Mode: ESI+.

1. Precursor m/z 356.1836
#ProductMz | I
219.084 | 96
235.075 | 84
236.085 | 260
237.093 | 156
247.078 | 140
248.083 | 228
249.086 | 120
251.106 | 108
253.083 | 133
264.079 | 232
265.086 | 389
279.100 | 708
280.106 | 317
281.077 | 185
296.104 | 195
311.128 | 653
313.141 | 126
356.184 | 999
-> Likely N-Methylcorydine, COc1cc2c3c(c1O)-c1c(ccc(OC)c1OC)CC3[N+](C)(C)CC2 or a close isomer (C21H26NO4, [M]+). Likely class: Aporphines. Eluted at 2.1 min.
Peaks:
  356.184: precursor
  313.141: C19H21O4+ (loss of C2H5N)
  311.128: C19H19O4+ (loss of C2H7N)
  279.100: C18H15O3+ (loss of C3H11NO)
  253.083: C16H13O3+
  251.106: C17H15O2+
  237.093: C16H13O2+
Ranked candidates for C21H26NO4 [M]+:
  Xanthoplanine, COc1cc2c(cc1O)CC1c3c(cc(OC)c(OC)c3-2)CC[N+]1(C)C (0.21)
  Menisperine, COc1ccc2c(c1O)-c1c(OC)c(OC)cc3c1C(C2)[N+](C)(C)CC3 (0.09)
  N-Methylcorydine, COc1cc2c3c(c1O)-c1c(ccc(OC)c1OC)CC3[N+](C)(C)CC2 (0.09)
  COc1cc2c(cc1OC)-c1c(O)c(OC)cc3c1C(C2)[N+](C)(C)CC3 (0.05)
  COc1cc2c(cc1O)-c1c(OC)c(OC)cc3c1C(C2)[N+](C)(C)CC3 (0.03)
  none of these (0.53)

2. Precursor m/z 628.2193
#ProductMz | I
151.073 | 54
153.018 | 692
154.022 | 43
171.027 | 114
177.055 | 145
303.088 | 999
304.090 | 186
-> Likely Hesperidin, COc1ccc(C2CC(=O)c3c(O)cc(OC4OC(COC5OC(C)C(O)C(O)C5O)C(O)C(O)C4O)cc3O2)cc1O or a close isomer (C28H34O15, [M+NH4]+). Eluted at 2.3 min.
Peaks:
  303.088: C16H15O6+
  177.055: C10H9O3+
  171.027: C7H7O5+
  153.018: C7H5O4+
Ranked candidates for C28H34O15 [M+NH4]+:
  Hesperidin, COc1ccc(C2CC(=O)c3c(O)cc(OC4OC(COC5OC(C)C(O)C(O)C5O)C(O)C(O)C4O)cc3O2)cc1O (0.33)
  Neohesperidin, COc1ccc(C2CC(=O)c3c(O)cc(OC4OC(CO)C(O)C(O)C4OC4OC(C)C(O)C(O)C4O)cc3O2)cc1O (0.11)
  Clematin, COc1cc(C2CC(=O)c3c(O)cc(OC4OC(COC5OC(C)C(O)C(O)C5O)C(O)C(O)C4O)cc3O2)ccc1O (0.04)
  none of these (0.52)

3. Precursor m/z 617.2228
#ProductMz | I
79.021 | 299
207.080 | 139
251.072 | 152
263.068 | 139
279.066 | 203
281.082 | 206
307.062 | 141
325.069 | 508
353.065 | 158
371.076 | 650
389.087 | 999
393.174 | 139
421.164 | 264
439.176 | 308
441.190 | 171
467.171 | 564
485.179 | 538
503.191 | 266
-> Tentative composition C31H37O13+. Eluted at 2.4 min.
Peaks:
  503.191: C26H31O10+
  485.179: C26H29O9+
  441.190: C25H29O7+
  439.176: C25H27O7+
  421.164: C25H25O6+
  389.087: C19H17O9+
  371.076: C19H15O8+
  353.065: C19H13O7+
  325.069: C18H13O6+
  281.082: C17H13O4+
  279.066: C17H11O4+
  263.068: C17H11O3+
  251.072: C16H11O3+
  207.080: C15H11O+

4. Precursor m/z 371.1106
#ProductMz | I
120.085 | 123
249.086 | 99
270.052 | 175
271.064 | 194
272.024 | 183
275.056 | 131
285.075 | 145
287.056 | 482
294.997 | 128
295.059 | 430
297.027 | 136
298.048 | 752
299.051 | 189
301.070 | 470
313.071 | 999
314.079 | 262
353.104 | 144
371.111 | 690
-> Tentative composition C20H19O7+. Eluted at 2.6 min.
Peaks:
  371.111: precursor
  353.104: C20H17O6+ (loss of H2O)
  313.071: C17H13O6+ (loss of C3H6O)
  301.070: C16H13O6+ (loss of C4H6O)
  295.059: C17H11O5+ (loss of C3H8O2)
  287.056: C15H11O6+ (loss of C5H8O)
  285.075: C16H13O5+ (loss of C4H6O2)
  275.056: C14H11O6+ (loss of C6H8O)

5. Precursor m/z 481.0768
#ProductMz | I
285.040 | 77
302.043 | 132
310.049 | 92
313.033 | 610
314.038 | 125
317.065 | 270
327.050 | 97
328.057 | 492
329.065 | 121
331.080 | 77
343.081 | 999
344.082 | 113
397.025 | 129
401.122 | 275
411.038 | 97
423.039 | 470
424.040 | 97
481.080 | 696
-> Likely COc1c2c(c(O)c3c(=O)c4c(OC)c(OS(=O)(=O)O)ccc4oc13)C1CCCC(C)(O2)O1 or a close isomer (C21H20O11S, [M+H]+). Eluted at 3.0 min.
Peaks:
  481.080: precursor
  423.039: C18H15O10S+ (loss of C3H6O)
  411.038: C17H15O10S+ (loss of C4H6O)
  401.122: C21H21O8+ (loss of SO3)
  397.025: C16H13O10S+ (loss of C5H8O)
  331.080: C17H15O7+
Ranked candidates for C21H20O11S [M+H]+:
  COc1c2c(c(O)c3c(=O)c4c(OC)c(OS(=O)(=O)O)ccc4oc13)C1CCCC(C)(O2)O1 (0.21)
  none of these (0.79)

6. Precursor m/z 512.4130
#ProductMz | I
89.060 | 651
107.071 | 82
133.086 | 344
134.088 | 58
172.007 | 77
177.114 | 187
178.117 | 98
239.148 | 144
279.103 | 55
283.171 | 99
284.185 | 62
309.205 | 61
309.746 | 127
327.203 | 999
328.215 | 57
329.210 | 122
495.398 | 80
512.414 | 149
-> C26H58NO8+; most likely C26H54O8 as [M+NH4]+. No structure assigned. Likely class: Organooxygen compounds. This scan alone may not settle the call. Eluted at 4.2 min.
Peaks:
  512.414: precursor
  327.203: C14H31O8+
  239.148: C10H23O6+
  133.086: C6H13O3+
  107.071: C4H11O3+
  89.060: C4H9O2+
Ranked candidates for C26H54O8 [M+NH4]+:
  Dodecylheptaglycol, CCCCCCCCCCCCOCCOCCOCCOCCOCCOCCOCCO (0.27)
  CCCCCCCCCCC(C)OCCOCCOCCOCCOCCOCCOCCO (in silico) (0.04)
  none of these (0.69)

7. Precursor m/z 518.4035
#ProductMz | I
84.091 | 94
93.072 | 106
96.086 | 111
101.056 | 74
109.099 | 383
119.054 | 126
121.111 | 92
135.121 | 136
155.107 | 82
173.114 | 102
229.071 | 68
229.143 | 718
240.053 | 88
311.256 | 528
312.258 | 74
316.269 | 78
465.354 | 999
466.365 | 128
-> Tentative composition C28H56NO7+. Eluted at 4.4 min.
Peaks:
  465.354: C28H49O5+ (loss of 2 H2O + NH3)
  311.256: C19H35O3+
  229.143: C12H21O4+
  229.071: C10H13O6+
  155.107: C9H15O2+
  93.072: C7H9+

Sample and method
Mass spectrometer: Maxis II HD Bruker q-TOF
Study design: A spectral library of natural product standards from the NIH NGC collection, analysed by untargeted LC-MS/MS in positive ionization mode. Each run is a pooled well of pure compounds from a 96-well plate, so there are no experimental groups to compare.
Run details: material: (6aS)-1,2,11-trimethoxy-6-methyl-5,6,6a,7-tetrahydro-4H-dibenzo[de,g]quinoline-10-ol; run type: standard
Data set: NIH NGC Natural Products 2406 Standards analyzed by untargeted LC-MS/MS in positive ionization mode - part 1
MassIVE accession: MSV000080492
